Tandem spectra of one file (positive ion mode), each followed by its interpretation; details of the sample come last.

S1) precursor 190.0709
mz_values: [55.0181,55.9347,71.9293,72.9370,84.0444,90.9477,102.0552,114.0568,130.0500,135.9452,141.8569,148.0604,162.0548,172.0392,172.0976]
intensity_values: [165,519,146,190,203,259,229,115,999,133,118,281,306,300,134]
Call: Tentatively N-acetyl-dl-glutamic acid, CC(=O)NC(CCC(=O)O)C(=O)O or a related isomer (C7H11NO5, [M+H]+). Observed at 4.0 min.

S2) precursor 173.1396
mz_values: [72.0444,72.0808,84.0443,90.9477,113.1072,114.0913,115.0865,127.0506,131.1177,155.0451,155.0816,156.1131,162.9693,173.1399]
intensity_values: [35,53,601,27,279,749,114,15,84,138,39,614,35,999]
ion: ["C3H6NO+","C4H10N+","C4H6NO+ (loss of C3H11N3)",null,"C6H13N2+ (loss of CH4N2O)","C6H12NO+ (loss of CH5N3)","C5H11N2O+ (loss of C2H6N2)",null,"C6H15N2O+ (loss of CH2N2)",null,null,"C7H14N3O+ (loss of NH3)",null,"precursor"]
Call: Tentatively Acetylagmatine, CC(=O)NCCCCNC(=N)N or a related isomer (C7H16N4O, [M+H]+). Likely class: Carboxylic acids and derivatives. Confidence 0.59. Observed at 4.1 min.
Structure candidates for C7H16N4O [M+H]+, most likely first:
- Acetylagmatine, CC(=O)NCCCCNC(=N)N (0.44)
- something else (0.56)

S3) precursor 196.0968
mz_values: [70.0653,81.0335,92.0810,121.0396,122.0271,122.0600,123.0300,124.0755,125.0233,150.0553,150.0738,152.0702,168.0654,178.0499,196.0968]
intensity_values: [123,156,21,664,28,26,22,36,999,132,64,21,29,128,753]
ion: ["C4H8N+","C5H5O+",null,null,null,null,null,null,"C6H5O3+ (loss of C4H9N)","C8H8NO2+ (loss of C2H6O)",null,null,null,null,"precursor"]
Call: Tentatively 5-(pyrrolidin-1-ylmethyl)furan-2-carboxylic acid, O=C(O)c1ccc(CN2CCCC2)o1 (C10H13NO3, [M+H]+). Likely class: Furans. Confidence 0.66. Observed at 4.1 min.
Structure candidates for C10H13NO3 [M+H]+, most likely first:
- 5-(pyrrolidin-1-ylmethyl)furan-2-carboxylic acid, O=C(O)c1ccc(CN2CCCC2)o1 (0.66)
- 4-(pyrrolidin-1-ylmethyl)furan-2-carboxylic acid, O=C(O)c1cc(CN2CCCC2)co1 (0.03)
- something else (0.31)

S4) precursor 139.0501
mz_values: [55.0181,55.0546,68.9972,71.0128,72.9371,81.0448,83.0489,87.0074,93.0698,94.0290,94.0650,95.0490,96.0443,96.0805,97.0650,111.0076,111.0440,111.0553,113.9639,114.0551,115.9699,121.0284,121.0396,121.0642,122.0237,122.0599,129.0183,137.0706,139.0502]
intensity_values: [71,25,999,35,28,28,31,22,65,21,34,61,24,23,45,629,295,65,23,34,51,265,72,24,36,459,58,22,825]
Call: Likely formula C6H6N2O2 ([M+H]+, ion C6H7N2O2+). Observed at 4.1 min.

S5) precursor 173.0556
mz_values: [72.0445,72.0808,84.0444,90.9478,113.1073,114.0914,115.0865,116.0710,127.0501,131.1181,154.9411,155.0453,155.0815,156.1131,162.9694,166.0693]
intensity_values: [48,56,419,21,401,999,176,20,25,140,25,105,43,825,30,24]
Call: The ion is C6H9N2O4+. May be an in-source fragment. Much of the strong signal is not assigned to this ion. Observed at 4.1 min.

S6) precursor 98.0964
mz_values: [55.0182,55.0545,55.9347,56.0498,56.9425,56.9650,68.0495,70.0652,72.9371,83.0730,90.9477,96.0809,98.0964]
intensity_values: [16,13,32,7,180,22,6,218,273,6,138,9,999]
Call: The ion is C6H12N+. Observed at 4.1 min.

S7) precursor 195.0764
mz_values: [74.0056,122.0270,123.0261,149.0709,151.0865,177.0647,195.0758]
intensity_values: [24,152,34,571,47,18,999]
ion: [null,null,null,"C8H9N2O+ (loss of CH2O2)","C8H11N2O+ (loss of CO2)",null,"precursor"]
Call: Likely formula C9H10N2O3 ([M+H]+, ion C9H11N2O3+). Likely class: Carboxylic acids and derivatives. Confidence 0.71. Observed at 4.1 min.
Structure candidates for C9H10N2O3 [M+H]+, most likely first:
- 2-[(2-methylpyridine-4-carbonyl)amino]acetic acid, Cc1cc(C(=O)NCC(=O)O)ccn1 (0.20)
- 2-[(6-methylpyridine-3-carbonyl)amino]acetic acid, Cc1ccc(C(=O)NCC(=O)O)cn1 (in silico) (0.06)
- 2-[(5-methylpyridine-3-carbonyl)amino]acetic acid, Cc1cncc(C(=O)NCC(=O)O)c1 (0.04)
- something else (0.70)

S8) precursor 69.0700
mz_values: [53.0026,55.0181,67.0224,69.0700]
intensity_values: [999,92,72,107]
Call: Ion formula probably C5H9+. Observed at 4.1 min.

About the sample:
Species: Homo sapiens
Treatment: smokers
Method: LC-MS/MS positive, data-dependent MS2 setting IE1
Material: urine
Title: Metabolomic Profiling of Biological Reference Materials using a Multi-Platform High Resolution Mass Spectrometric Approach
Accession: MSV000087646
